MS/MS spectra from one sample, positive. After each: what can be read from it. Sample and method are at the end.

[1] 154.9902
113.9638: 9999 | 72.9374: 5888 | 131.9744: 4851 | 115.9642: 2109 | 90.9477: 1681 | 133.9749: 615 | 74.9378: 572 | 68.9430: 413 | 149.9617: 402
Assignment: Likely inorganic or metal-containing ion. RT = 468 s

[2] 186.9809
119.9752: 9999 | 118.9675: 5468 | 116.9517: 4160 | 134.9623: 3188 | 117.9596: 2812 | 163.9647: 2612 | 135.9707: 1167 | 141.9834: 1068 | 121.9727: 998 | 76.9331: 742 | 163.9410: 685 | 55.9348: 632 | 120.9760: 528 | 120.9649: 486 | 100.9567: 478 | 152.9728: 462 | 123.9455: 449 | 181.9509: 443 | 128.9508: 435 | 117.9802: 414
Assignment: Likely inorganic or metal-containing ion. RT = 469 s

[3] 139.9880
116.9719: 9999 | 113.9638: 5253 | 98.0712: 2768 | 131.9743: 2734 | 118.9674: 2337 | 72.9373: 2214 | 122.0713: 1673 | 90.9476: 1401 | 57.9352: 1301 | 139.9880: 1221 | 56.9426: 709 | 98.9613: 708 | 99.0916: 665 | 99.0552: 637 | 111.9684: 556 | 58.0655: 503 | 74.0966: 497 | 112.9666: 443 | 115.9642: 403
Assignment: Likely inorganic or metal-containing ion. A better scan would help confirm this. RT = 466 s

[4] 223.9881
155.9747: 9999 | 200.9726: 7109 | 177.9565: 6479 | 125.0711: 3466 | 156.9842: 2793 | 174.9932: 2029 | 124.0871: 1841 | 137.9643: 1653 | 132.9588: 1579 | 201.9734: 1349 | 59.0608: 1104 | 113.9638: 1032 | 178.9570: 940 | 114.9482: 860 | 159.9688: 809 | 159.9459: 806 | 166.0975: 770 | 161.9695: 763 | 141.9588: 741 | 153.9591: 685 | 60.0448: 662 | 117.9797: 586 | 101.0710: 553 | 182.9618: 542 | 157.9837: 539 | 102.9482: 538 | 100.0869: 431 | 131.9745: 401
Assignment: Likely inorganic or metal-containing ion. RT = 466 s

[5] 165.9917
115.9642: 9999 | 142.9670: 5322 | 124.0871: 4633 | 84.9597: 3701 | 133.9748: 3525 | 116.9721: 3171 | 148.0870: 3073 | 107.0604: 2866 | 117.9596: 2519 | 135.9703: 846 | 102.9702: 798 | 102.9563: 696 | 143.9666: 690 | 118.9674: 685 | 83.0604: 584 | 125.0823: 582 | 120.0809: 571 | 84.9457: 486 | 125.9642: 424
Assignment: Likely inorganic or metal-containing ion. A better scan would help confirm this. RT = 468 s

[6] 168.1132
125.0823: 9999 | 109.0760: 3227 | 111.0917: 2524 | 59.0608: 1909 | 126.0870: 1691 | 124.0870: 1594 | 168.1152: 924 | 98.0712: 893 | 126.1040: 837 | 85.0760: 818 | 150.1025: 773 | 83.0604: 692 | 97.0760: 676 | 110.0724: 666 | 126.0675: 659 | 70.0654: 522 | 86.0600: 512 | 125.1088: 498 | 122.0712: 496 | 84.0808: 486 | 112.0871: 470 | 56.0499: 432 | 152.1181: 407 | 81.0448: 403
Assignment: Fragments: 124.0870 C6H10N3+, 111.0917 C6H11N2+, 109.0760 C6H9N2+, 98.0712 C4H8N3+, 85.0760 C4H9N2+, 59.0608 C2H7N2+. The ion is C8H14N3O+. RT = 464 s

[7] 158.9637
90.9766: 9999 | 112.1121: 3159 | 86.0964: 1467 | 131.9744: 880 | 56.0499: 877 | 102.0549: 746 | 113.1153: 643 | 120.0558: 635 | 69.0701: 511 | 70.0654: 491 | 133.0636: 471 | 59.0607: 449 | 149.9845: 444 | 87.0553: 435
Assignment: Reads as iron adduct ion (FeC6H3N2+). A better scan would help confirm this. RT = 466 s

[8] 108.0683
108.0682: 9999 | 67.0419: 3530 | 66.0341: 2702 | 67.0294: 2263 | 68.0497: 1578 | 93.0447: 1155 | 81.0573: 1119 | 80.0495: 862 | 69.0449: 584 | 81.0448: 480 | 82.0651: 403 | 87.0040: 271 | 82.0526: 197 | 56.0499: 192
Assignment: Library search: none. No formula scored well. Precursor loses HCN to 81.0573. Low-mass fragments fit 93.0447 C5H5N2+, 81.0448 C4H5N2+, 80.0495 C5H6N+, 69.0449 C3H5N2+, 68.0497 C4H6N+, 67.0294 C3H3N2+, 66.0341 C4H4N+. RT = 462 s

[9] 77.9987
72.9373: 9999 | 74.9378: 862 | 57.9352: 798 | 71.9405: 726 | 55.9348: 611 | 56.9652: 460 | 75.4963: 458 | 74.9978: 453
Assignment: Likely inorganic or metal-containing ion. RT = 469 s

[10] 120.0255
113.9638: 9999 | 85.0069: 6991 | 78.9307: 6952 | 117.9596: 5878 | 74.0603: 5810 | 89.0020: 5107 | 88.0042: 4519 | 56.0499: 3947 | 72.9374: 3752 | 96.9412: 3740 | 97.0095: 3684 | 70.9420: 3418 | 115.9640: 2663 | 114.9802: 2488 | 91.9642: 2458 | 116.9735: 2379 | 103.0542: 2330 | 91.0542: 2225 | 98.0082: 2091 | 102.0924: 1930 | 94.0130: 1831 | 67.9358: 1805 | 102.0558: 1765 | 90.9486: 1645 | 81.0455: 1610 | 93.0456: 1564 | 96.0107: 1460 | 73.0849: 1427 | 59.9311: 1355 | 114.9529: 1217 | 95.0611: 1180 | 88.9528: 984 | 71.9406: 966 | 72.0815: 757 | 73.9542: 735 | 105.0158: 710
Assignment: Likely inorganic or metal-containing ion. A better scan would help confirm this. RT = 468 s

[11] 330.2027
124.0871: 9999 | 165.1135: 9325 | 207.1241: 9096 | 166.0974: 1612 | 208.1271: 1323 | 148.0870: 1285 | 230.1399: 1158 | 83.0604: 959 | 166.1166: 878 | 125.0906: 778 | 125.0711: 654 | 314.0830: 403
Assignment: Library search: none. No formula scored well. Low-mass fragments fit 125.0711 C6H9N2O+, 83.0604 C4H7N2+. RT = 465 s

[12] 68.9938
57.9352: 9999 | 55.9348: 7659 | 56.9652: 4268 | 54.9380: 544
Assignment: Likely inorganic or metal-containing ion. RT = 468 s

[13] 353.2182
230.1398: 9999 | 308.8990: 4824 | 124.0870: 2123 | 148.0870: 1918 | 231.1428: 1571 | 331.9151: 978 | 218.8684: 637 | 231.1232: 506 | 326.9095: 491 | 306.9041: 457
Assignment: Reads as magnesium adduct ion (MgC13H35N3O4S+). RT = 467 s

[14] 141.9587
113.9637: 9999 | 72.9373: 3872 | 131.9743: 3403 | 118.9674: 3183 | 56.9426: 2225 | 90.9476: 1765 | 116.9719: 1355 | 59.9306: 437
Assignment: Likely inorganic or metal-containing ion. RT = 469 s

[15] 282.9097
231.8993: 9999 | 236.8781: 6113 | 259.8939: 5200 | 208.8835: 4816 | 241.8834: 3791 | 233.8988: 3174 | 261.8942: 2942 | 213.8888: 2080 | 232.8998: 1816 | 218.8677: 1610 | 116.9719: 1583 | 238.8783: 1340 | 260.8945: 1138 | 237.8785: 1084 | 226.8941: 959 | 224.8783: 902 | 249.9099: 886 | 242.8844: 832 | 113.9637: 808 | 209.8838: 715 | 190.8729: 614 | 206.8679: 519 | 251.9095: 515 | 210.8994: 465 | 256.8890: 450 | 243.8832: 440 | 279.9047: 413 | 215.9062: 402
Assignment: Likely inorganic or metal-containing ion. RT = 468 s

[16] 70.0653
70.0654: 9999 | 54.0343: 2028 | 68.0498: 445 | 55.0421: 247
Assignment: The ion is C4H8N+. RT = 465 s.
Chance of each structure for C4H7N [M+H]+: 14% Butyronitrile, CCCC#N | 12% N-methylprop-2-yn-1-amine, C#CCNC | 8% Isobutyronitrile, CC(C)C#N | 7% 1-Pyrroline, C1=NCCC1 | 6% buta-2,3-dien-2-amine, C=C=C(C)N | 53% other

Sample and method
Organism: Mus musculus
MS platform: Q-Exactive
Preparation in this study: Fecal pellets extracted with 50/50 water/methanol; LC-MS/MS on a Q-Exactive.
Dose: 8 weeks
Treatment: room air control
Time: collection 14
Cage: 4
Setting: On counter
Latitude and longitude as deposited: 32.84 N, 117.26 W
Genotype: LDLR knockout
Medium: high-fat diet
Extract: 50/50 water/methanol
Material: feces
Dataset: Mouse Fecal Metabolites
